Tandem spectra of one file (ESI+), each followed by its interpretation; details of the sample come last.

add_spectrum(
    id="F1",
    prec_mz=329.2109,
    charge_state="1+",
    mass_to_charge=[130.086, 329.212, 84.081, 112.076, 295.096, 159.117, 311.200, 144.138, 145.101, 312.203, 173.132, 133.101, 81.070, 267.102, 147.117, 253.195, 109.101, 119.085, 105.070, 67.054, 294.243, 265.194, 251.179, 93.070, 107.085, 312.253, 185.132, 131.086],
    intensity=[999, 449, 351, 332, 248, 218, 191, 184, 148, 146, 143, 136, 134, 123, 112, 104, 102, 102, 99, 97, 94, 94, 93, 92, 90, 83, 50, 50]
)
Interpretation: Mass differences fit H2O to 311.200. Fragments with one fitting formula: 159.117 C12H15+, 112.076 C6H10NO+, 84.081 C5H10N+. It comes off at 206 s.

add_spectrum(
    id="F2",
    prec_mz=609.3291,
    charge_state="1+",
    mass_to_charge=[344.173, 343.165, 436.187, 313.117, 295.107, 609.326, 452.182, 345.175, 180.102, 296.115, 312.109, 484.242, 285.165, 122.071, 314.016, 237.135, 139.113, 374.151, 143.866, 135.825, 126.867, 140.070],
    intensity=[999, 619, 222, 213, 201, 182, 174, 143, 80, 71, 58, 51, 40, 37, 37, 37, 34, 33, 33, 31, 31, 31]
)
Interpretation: Tentative composition C33H45N4O7+. Class: Tetrapyrroles and derivatives. This scan alone may not settle the call. (p = 0.74). It comes off at 207 s.

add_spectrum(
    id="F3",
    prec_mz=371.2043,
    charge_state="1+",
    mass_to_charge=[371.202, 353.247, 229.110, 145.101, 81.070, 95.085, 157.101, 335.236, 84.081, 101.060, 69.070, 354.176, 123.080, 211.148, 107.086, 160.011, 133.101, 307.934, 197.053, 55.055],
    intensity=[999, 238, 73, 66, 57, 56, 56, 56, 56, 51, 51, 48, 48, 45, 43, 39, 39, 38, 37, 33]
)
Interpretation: Fragments with one fitting formula: 145.101 C11H13+, 95.085 C7H11+, 81.070 C6H9+. It comes off at 207 s.

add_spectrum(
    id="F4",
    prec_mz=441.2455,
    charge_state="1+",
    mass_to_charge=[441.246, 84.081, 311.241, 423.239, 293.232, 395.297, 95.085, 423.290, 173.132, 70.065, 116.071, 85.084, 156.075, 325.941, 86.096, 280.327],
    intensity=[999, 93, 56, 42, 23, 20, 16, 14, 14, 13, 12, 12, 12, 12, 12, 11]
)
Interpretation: Fragments with one fitting formula: 173.132 C13H17+, 95.085 C7H11+, 84.081 C5H10N+. It comes off at 207 s.

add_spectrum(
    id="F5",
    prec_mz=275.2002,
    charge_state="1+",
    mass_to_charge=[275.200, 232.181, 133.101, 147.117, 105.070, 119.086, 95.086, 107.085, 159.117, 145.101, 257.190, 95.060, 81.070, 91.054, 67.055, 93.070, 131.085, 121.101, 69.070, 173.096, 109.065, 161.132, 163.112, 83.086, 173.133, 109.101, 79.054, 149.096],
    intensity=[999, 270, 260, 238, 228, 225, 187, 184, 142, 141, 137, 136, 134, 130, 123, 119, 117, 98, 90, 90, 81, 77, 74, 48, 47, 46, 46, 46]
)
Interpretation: Mass differences fit H2O to 257.190. Fragments with one fitting formula: 147.117 C11H15+, 133.101 C10H13+, 105.070 C8H9+. It comes off at 207 s.

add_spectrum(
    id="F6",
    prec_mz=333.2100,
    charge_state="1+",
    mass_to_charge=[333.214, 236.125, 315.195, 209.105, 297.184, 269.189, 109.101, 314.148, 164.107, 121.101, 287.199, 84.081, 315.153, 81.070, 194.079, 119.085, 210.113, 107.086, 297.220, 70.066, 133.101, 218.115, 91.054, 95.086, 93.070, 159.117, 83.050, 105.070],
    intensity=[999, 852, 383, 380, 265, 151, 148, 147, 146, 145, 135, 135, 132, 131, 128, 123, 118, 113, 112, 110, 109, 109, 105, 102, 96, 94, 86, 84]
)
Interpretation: Fragments with one fitting formula: 121.101 C9H13+, 109.101 C8H13+, 84.081 C5H10N+. It comes off at 208 s.

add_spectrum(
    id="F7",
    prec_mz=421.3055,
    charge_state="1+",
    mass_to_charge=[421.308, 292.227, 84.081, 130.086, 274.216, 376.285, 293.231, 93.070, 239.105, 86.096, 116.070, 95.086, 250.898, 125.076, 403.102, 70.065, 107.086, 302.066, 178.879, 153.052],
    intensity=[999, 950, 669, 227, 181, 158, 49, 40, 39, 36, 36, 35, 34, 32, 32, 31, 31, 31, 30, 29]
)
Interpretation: Mass differences fit CH3NO to 376.285. Tentative composition C24H41N2O4+. (p = 0.73). It comes off at 209 s.

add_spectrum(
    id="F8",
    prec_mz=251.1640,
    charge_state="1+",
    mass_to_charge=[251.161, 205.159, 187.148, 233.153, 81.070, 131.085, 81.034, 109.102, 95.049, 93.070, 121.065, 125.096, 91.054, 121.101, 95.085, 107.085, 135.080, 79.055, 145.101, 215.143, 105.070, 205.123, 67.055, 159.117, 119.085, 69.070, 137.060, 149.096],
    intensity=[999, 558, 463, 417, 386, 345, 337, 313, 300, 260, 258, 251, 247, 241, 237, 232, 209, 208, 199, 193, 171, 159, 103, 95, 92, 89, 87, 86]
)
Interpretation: Mass differences fit H2O to 233.153, 2 H2O to 215.143, CH2O2 to 205.159, CH2O2 + H2O to 187.148. Fragments with one fitting formula: 131.085 C10H11+, 81.070 C6H9+, 81.034 C5H5O+. It comes off at 209 s.

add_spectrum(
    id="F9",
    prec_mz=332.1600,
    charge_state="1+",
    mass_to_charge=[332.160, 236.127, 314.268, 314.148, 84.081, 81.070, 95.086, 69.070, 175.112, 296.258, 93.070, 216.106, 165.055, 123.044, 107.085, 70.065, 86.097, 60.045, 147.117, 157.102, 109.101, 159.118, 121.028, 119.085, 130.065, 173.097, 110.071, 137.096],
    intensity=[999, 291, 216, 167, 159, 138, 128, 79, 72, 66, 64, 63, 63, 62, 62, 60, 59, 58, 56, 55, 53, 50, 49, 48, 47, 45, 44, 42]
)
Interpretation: Tentative composition C17H22N3O4+. This scan alone may not settle the call. (p = 0.83). It comes off at 210 s.
Candidates for C17H21N3O4 [M+H]+, with the chance of each: 11% COc1cc(C=CCNC(Cc2cncn2C)C(=O)O)ccc1O | 89% none of these

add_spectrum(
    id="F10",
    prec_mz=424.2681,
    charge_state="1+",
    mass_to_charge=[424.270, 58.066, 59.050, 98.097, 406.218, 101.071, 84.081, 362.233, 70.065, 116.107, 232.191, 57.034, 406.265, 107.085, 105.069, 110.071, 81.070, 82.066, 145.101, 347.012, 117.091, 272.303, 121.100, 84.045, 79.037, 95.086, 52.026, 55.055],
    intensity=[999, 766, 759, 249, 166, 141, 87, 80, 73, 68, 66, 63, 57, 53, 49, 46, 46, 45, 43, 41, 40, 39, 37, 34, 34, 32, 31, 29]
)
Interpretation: Fragments with one fitting formula: 98.097 C6H12N+, 59.050 C3H7O+, 58.066 C3H8N+. Formula candidates: C23H38NO6+ 0.56. It comes off at 210 s.

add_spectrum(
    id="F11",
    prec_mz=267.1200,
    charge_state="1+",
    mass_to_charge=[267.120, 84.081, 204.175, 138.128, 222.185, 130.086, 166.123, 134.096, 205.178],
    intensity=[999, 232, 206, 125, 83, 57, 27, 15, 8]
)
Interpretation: Fragments with one fitting formula: 134.096 C9H12N+, 130.086 C6H12NO2+, 84.081 C5H10N+. It comes off at 211 s.

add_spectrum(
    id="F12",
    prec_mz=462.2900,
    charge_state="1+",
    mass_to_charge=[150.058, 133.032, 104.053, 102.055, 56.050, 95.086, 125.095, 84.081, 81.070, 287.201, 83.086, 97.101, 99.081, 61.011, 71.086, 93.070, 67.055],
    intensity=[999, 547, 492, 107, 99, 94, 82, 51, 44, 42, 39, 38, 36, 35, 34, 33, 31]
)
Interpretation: Tentative composition C23H44NO6S+. (p = 0.72). It comes off at 211 s.

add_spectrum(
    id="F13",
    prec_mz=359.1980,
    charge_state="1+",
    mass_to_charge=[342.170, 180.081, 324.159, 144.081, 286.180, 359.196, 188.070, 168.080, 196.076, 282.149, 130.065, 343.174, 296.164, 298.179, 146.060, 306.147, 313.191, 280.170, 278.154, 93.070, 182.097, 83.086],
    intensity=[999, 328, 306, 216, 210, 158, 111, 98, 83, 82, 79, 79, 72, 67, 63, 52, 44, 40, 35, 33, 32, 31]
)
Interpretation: C20H27N2O4+; most likely C20H26N2O4 as [M+H]+. No structure assigned. (p = 0.88). It comes off at 211 s.
Candidates for C20H26N2O4 [M+H]+, with the chance of each: 17% O=C(O)CCCCCCCC1NC(C(=O)O)Cc2c1[nH]c1ccccc21 (in silico) | 83% none of these

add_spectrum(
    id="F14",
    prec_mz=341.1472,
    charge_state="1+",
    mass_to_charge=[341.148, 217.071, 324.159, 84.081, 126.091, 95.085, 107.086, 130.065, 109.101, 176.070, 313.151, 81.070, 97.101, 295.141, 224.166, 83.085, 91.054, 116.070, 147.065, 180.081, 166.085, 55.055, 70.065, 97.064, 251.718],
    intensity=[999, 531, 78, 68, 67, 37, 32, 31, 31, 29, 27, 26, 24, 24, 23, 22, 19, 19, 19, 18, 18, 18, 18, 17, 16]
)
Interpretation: Tentative composition C17H22N2NaO4+. (p = 0.53). It comes off at 212 s.

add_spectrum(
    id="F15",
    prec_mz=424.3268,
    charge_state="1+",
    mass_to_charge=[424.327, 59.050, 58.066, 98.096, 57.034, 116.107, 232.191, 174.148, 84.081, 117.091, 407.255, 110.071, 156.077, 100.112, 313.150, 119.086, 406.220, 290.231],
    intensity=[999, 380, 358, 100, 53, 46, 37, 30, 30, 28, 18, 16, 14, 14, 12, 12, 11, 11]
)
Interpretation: Fragments with one fitting formula: 98.096 C6H12N+, 59.050 C3H7O+, 58.066 C3H8N+. Formula candidates: C21H46NO7+ 0.49. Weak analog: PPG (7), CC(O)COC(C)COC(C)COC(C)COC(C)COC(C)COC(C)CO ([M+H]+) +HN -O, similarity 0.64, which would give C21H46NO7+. It comes off at 213 s.

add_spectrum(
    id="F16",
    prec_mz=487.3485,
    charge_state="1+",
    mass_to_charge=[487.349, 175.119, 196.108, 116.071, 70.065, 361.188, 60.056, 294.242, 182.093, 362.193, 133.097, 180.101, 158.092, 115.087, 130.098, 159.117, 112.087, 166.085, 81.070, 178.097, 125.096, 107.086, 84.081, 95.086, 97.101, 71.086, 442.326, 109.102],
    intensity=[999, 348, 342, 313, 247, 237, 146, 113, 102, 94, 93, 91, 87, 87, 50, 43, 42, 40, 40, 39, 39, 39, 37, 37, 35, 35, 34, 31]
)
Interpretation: Fragments with one fitting formula: 133.097 C5H13N2O2+, 116.071 C5H10NO2+, 70.065 C4H8N+. Formula candidates: C24H47N4O6+ 0.10. It comes off at 213 s.

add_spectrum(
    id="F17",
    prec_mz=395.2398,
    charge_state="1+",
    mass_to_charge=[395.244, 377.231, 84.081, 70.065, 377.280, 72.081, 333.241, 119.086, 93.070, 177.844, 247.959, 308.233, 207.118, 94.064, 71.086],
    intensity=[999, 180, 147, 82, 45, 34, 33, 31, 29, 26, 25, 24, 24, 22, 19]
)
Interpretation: Fragments with one fitting formula: 84.081 C5H10N+, 72.081 C4H10N+, 70.065 C4H8N+. It comes off at 213 s.

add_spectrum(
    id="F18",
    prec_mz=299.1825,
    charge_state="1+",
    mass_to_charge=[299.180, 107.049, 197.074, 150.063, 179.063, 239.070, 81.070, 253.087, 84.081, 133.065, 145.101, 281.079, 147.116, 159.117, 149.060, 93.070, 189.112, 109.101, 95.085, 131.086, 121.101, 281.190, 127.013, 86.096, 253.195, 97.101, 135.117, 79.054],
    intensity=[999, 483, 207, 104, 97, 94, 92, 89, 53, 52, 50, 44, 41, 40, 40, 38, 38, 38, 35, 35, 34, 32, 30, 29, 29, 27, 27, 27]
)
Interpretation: Fragments with one fitting formula: 145.101 C11H13+, 84.081 C5H10N+, 81.070 C6H9+. It comes off at 214 s.

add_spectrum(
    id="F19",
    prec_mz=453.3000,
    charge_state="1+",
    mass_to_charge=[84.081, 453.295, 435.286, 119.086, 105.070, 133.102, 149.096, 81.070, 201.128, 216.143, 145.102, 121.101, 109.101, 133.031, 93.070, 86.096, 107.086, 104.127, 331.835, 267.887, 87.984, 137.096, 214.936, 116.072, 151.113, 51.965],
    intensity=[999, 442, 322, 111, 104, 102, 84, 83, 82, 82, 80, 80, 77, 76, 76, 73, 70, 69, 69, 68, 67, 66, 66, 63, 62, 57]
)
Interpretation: Fragments with one fitting formula: 119.086 C9H11+, 105.070 C8H9+, 84.081 C5H10N+. It comes off at 215 s.

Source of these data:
Source: Mus musculus
Acquired on: Q Exactive
Preparation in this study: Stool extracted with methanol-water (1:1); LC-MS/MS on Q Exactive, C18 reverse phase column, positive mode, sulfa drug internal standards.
Treatment: BBS (control)
Strain: C57BL/6N
Sleep: ad libitum
Material: stool
Latitude and longitude as deposited: 42.06 N, 87.67 W
Extract: methanol-water (1:1)
Method: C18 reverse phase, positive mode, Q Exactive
Time: surgery
Data set: ONR Primary - Stool
Keywords: sleep, GNPS, ONR, Stool, Metabolomics
